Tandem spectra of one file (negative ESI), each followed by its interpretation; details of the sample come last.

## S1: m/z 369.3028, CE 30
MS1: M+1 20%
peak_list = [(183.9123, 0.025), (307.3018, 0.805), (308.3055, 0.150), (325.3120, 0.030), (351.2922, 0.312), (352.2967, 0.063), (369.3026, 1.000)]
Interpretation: Likely Docosanedioate, O=C(O)CCCCCCCCCCCCCCCCCCCCC(=O)O or a close isomer (C22H42O4, [M-H]-). Class: Fatty Acyls. Estimated probability 0.74. RT = 19.4 min.
Structure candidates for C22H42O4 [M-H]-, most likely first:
- Docosanedioate, O=C(O)CCCCCCCCCCCCCCCCCCCCC(=O)O (0.74)
- other (0.26)
Annotated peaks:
- m/z 307.3018 C21H39O-
- m/z 351.2922 C22H39O3-
- m/z 369.3026 C22H41O4- (precursor)

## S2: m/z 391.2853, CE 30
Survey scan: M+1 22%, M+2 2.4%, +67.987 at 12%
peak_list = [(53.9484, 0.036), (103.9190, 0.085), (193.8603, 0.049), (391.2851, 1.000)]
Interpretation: Ion formula probably C24H39O4-. RT = 19.4 min

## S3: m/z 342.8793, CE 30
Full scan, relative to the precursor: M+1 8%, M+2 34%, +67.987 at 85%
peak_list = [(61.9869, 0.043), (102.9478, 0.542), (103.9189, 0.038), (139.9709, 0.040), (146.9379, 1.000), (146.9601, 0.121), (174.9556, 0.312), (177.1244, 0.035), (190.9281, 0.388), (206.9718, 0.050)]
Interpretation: Likely inorganic or metal-containing ion. Estimated probability 0.80. RT = 20.2 min

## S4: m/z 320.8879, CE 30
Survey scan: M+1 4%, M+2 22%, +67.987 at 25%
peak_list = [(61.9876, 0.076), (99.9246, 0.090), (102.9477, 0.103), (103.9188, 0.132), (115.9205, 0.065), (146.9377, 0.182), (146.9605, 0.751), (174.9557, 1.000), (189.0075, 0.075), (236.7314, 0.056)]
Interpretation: Likely inorganic or metal-containing ion. Estimated probability 0.80. RT = 20.6 min

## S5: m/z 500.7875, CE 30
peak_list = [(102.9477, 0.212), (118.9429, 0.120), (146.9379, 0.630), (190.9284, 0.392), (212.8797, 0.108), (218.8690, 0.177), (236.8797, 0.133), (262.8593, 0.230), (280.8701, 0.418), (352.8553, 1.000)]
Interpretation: Likely inorganic or metal-containing ion. Estimated probability 0.80. The spectrum may be mixed. RT = 20.7 min

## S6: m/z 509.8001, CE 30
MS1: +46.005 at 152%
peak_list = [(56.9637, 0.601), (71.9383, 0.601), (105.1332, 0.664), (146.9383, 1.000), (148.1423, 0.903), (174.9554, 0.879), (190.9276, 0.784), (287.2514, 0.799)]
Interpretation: Likely inorganic or metal-containing ion. Estimated probability 0.65. RT = 21.7 min

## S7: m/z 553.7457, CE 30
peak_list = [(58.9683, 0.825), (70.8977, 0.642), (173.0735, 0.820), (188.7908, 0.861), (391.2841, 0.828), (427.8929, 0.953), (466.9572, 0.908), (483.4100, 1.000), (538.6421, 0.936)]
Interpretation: Likely inorganic or metal-containing ion. Estimated probability 0.65. RT = 21.7 min

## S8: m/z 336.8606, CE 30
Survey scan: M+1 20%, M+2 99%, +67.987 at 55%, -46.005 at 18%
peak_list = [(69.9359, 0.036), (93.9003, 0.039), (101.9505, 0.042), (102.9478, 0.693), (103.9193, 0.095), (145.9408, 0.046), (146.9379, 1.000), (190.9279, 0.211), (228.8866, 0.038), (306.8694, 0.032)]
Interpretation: Likely inorganic or metal-containing ion. Estimated probability 0.80. RT = 21.8 min

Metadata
Study organism: Reticulitermes speratus
Instrument: Q Exactive
Sample: tissue: Queen food; isolate: QF_MT548; organism: Reticulitermes speratus
